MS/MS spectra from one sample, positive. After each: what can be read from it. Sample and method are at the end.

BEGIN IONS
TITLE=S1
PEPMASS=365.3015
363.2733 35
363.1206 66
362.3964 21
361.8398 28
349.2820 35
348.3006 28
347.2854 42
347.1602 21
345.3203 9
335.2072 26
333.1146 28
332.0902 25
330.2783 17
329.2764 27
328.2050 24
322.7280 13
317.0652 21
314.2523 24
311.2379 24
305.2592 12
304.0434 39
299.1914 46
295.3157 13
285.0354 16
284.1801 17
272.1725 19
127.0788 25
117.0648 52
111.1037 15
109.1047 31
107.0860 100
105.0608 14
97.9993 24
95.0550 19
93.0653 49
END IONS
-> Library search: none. Formula: undetermined. Precursor loses 2 H2O to 329.2764. Fragments with one fitting formula: 107.0860 C8H11+. Observed at 21.4 min.

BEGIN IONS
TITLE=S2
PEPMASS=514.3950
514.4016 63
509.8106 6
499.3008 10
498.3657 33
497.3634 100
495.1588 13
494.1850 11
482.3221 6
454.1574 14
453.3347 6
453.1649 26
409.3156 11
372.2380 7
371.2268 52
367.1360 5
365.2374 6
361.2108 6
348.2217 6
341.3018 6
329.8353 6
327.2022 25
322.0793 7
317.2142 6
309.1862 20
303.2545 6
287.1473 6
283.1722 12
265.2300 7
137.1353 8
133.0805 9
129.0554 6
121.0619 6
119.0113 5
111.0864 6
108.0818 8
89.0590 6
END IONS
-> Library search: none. Formula: undetermined. Precursor loses NH3 to 497.3634. Fragments with one fitting formula: 108.0818 C7H10N+, 89.0590 C4H9O2+. Observed at 21.6 min.

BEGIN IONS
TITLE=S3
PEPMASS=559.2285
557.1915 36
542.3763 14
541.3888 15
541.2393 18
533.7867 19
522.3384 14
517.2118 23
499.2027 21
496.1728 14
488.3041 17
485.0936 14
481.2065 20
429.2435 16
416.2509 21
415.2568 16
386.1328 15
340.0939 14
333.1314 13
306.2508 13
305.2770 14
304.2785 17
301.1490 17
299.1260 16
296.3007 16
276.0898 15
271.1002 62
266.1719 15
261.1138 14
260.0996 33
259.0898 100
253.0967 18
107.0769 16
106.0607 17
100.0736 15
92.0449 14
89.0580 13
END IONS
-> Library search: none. Formula: undetermined. Precursor loses C2H2O to 517.2118, C2H4O2 to 499.2027. Fragments with one fitting formula: 89.0580 C4H9O2+. Observed at 21.7 min.

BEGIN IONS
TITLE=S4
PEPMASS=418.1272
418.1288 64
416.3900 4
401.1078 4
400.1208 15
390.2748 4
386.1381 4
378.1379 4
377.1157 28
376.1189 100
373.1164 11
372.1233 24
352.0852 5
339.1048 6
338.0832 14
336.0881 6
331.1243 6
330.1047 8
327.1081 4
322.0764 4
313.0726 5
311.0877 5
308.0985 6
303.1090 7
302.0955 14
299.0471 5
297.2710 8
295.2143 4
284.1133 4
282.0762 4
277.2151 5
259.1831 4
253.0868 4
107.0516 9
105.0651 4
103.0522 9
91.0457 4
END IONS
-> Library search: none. Candidate ion formulas, none certain: C16H24N3O8S+ (87% of fragment height). Observed at 21.2 min.

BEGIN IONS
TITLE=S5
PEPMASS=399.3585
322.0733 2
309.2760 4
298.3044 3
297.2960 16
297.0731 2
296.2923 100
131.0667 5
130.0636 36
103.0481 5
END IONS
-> [M+H]+ of C23H46N2O3; probably pendecamaine, CCCCCCCCCCCCCCCC(=O)NCCC[N+](C)(C)CC(=O)[O-] or a near isomer. Class: Carboxylic acids and derivatives. Observed at 21.7 min.
Candidates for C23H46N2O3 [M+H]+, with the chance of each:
- pendecamaine, CCCCCCCCCCCCCCCC(=O)NCCC[N+](C)(C)CC(=O)[O-], p=77%
- none of these, p=23%
Peak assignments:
- 103.0481 = C3H7N2O2+
- 130.0636 = C9H8N+
- 296.2923 = C19H38NO+
- 309.2760 = C20H37O2+

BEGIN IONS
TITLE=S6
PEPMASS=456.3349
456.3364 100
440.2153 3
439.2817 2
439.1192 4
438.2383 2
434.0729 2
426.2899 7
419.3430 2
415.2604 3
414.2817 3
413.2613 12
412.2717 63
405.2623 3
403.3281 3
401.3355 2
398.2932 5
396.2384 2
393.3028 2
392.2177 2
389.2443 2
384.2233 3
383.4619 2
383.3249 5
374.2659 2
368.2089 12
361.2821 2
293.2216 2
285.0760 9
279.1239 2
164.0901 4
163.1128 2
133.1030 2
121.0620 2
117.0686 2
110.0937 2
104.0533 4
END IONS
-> [M]+ of C31H42N3, probably ethyl violet, CCN(CC)c1ccc(C(=C2C=CC(=[N+](CC)CC)C=C2)c2ccc(N(CC)CC)cc2)cc1. Observed at 21.6 min.
Candidates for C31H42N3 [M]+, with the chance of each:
- ethyl violet, CCN(CC)c1ccc(C(=C2C=CC(=[N+](CC)CC)C=C2)c2ccc(N(CC)CC)cc2)cc1, p=83%
- none of these, p=17%
Peak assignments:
- 412.2717 = C28H34N3+
- 426.2899 = C29H36N3+
- 456.3364 = precursor

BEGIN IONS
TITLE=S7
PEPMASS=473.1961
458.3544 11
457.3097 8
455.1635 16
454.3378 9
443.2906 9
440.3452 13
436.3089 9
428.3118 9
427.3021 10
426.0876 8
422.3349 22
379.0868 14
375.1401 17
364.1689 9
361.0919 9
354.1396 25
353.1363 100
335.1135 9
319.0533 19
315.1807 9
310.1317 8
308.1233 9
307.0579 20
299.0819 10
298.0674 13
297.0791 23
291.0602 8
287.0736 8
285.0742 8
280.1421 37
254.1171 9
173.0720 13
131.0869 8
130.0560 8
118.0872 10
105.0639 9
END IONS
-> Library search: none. Formula: undetermined. Fragments with one fitting formula: 118.0872 C5H12NO2+, 105.0639 C3H9N2O2+. Observed at 21.4 min.

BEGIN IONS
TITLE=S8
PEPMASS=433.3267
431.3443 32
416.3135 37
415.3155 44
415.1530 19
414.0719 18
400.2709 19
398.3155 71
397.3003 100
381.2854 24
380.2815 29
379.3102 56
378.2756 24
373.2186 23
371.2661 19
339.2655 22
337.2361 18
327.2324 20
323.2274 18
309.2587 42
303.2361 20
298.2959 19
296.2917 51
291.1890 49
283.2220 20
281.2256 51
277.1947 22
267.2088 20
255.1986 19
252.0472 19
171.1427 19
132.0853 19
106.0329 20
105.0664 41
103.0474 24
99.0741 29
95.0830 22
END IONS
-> Ion formula probably C27H45O4+. The call may need more than this one scan. Some main peaks are unassigned, so the spectrum may be mixed. Observed at 21.4 min.

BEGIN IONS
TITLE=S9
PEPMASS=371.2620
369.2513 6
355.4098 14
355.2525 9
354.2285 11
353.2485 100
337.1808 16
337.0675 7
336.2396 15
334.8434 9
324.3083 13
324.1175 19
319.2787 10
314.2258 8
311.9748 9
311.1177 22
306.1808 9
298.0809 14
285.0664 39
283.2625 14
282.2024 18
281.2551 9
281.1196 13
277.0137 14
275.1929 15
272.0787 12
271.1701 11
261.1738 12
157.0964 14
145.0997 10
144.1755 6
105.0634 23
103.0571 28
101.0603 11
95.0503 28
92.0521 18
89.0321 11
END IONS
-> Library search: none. Formula: undetermined. Precursor loses H2O to 353.2485. Fragments with one fitting formula: 144.1755 C9H22N+, 95.0503 C6H7O+. Observed at 21.6 min.

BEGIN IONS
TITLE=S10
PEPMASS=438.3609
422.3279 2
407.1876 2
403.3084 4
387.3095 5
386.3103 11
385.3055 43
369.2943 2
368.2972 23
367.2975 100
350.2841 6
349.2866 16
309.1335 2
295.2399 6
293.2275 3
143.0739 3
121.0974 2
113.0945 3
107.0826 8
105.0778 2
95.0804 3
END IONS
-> Ion C26H48NO4+, likely [M+NH4]+ of C26H44O4; structure open. Class: Steroids and steroid derivatives. Observed at 21.2 min.
Candidates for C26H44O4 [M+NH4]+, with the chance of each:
- CCC(=O)CCC(C)C1CCC2C3C(O)CC4CC(O)CCC4(C)C3CC(O)C12C, p=18%
- CC(CCCC(C)(C)O)C1CCC2C(=CC=C3CC(O)C(O)C(O)C3)CCCC21C, p=3%
- none of these, p=79%
Peak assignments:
- 349.2866 = C26H37+
- 350.2841 = C25H36N+
- 367.2975 = C26H39O+
- 385.3055 = C26H41O2+

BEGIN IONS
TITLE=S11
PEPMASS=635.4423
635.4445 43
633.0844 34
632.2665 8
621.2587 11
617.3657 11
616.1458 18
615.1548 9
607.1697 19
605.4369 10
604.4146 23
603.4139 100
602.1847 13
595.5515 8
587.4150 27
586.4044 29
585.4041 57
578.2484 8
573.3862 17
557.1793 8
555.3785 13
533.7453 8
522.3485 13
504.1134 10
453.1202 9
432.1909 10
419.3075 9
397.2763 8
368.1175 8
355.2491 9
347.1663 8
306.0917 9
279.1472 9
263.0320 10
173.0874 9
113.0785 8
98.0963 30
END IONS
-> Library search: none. Formula: undetermined. Precursor loses CH4O to 603.4139. Fragments with one fitting formula: 98.0963 C6H12N+. Observed at 21.2 min.

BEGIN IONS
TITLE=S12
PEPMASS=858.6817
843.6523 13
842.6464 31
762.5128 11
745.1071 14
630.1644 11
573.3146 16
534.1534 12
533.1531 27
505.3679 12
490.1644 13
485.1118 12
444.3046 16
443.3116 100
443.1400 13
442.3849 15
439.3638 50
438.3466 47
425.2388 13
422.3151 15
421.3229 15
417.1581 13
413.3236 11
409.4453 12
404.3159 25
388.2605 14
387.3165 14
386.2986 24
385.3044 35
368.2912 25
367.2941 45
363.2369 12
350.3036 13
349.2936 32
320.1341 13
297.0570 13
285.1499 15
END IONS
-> Ion C52H92NO8+, likely [2M+NH4]+ of C26H44O4; structure open. Class: Steroids and steroid derivatives. This ion alone may not settle the call. Observed at 21.2 min.
Peak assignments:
- 297.0570 = C13H13O8+
- 320.1341 = C13H22NO8+
- 349.2936 = C19H41O5+
- 350.3036 = C22H40NO2+
- 363.2369 = C18H35O7+
- 367.2941 = C26H39O+
- 368.2912 = C25H38NO+
- 385.3044 = C26H41O2+
- 388.2605 = C27H34NO+
- 404.3159 = C25H42NO3+
- 413.3236 = C24H45O5+
- 442.3849 = C26H52NO4+
- 443.3116 = C28H43O4+
- 505.3679 = C27H53O8+
- 842.6464 = C51H88NO8+

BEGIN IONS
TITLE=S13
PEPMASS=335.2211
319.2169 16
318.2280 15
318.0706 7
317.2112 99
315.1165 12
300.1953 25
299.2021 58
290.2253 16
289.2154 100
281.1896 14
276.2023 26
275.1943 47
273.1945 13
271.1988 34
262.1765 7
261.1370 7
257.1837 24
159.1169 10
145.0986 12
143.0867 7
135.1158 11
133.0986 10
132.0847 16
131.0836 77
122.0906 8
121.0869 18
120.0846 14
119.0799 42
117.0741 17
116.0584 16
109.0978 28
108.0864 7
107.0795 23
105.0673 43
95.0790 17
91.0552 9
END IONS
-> Ion C20H31O4+, likely [M+H]+ of C20H30O4; structure open. Some main peaks are unassigned, so the spectrum may be mixed. Observed at 21.5 min.

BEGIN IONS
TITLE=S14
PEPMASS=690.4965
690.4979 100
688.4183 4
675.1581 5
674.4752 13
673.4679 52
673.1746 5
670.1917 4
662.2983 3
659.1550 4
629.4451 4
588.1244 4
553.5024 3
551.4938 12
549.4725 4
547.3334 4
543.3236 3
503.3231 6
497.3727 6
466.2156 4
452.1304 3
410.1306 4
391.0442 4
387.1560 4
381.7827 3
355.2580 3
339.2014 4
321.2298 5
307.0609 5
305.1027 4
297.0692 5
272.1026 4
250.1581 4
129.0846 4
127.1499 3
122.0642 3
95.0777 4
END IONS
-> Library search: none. Candidate ion formulas, none certain: C32H74N3O8P2+ (71% of fragment height). Precursor loses NH3 to 673.4679. Observed at 21.4 min.

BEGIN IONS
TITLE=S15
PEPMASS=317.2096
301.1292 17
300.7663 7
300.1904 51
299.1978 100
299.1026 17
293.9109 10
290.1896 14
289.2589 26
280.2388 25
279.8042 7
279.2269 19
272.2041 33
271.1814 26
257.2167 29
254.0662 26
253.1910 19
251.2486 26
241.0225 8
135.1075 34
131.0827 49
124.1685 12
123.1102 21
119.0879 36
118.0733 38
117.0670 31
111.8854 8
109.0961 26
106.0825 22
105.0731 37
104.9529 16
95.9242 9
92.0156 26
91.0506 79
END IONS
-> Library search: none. Formula: undetermined. Precursor loses H2O to 299.1978, CH2O2 + H2O to 253.1910. Observed at 21.5 min.

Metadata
Organism: Bacteria (unidentified marine isolate)
MS platform: micrOTOF-Q II
Method: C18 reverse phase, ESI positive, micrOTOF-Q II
Extract: ethyl acetate
Insecticidal activity class: B
Material: bacterial culture extract
Medium: A1 liquid medium
Title: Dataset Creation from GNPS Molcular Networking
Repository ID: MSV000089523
